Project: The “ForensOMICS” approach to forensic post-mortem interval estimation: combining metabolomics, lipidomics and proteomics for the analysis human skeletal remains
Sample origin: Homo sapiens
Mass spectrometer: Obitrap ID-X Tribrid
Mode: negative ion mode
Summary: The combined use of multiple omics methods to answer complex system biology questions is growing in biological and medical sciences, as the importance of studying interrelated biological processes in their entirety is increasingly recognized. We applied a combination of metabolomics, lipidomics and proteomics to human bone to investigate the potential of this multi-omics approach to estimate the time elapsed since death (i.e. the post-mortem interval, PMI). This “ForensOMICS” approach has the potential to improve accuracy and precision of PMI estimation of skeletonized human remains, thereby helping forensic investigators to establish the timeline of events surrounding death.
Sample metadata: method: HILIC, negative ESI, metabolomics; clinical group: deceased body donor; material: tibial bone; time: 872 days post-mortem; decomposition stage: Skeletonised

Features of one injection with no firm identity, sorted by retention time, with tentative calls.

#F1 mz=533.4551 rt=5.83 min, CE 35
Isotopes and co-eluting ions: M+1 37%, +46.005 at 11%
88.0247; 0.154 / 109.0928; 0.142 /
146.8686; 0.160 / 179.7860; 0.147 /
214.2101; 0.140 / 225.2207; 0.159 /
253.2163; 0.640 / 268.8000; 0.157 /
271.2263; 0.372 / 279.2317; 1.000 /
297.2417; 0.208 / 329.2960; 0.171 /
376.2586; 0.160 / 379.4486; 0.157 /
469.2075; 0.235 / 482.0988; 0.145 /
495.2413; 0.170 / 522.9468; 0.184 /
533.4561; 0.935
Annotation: Likely formula C34H62O4 ([M-H]-, ion C34H61O4-). Likely class: Fatty Acyls. (p = 0.81).
Annotated peaks: 225.2207 C15H29O-; 253.2163 C16H29O2-; 271.2263 C16H31O3-; 279.2317 C18H31O2-; 297.2417 C18H33O3-; 533.4561 C34H61O4- (precursor)
Candidates for C34H62O4 [M-H]-, with the chance of each: 6-[(9Z,12Z)-octadeca-9,12-dienoyl]oxyhexadecanoic acid, CCCCCC=CCC=CCCCCCCCC(=O)OC(CCCCCCCCCC)CCCCC(=O)O: 0.12; 15-[(9Z,12Z)-octadeca-9,12-dienoyl]oxyhexadecanoic acid, CCCCCC=CCC=CCCCCCCCC(=O)OC(C)CCCCCCCCCCCCCC(=O)O: 0.11; 11-[(9Z,12Z)-octadeca-9,12-dienoyl]oxyhexadecanoic acid, CCCCCC=CCC=CCCCCCCCC(=O)OC(CCCCC)CCCCCCCCCC(=O)O: 0.07; 3-[(9Z,12Z)-octadeca-9,12-dienoyl]oxyhexadecanoic acid, CCCCCC=CCC=CCCCCCCCC(=O)OC(CCCCCCCCCCCCC)CC(=O)O: 0.07; 10-[(9Z,12Z)-octadeca-9,12-dienoyl]oxyhexadecanoic acid, CCCCCC=CCC=CCCCCCCCC(=O)OC(CCCCCC)CCCCCCCCC(=O)O: 0.07; none of these: 0.56

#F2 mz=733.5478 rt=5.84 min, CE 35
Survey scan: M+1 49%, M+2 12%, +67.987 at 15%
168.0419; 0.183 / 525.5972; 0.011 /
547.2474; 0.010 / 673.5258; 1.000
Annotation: Probably PE-Cer 35:1;O2, C37H75N2O6P, as [M+CH3COO]-. (p = 0.72).
Annotated peaks: 168.0419 C4H11NO4P-; 673.5258 C37H74N2O6P- loss of C2H4O2

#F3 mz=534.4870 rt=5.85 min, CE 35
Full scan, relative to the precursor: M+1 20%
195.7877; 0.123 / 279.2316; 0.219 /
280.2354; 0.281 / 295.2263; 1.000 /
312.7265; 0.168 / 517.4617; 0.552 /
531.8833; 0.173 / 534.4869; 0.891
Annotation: Tentative composition C34H64NO3-. A better scan would help confirm this. (p = 0.88).
Annotated peaks: 279.2316 C18H31O2-; 295.2263 C18H31O3-; 517.4617 C34H61O3- loss of NH3; 534.4869 C34H64NO3- (precursor)
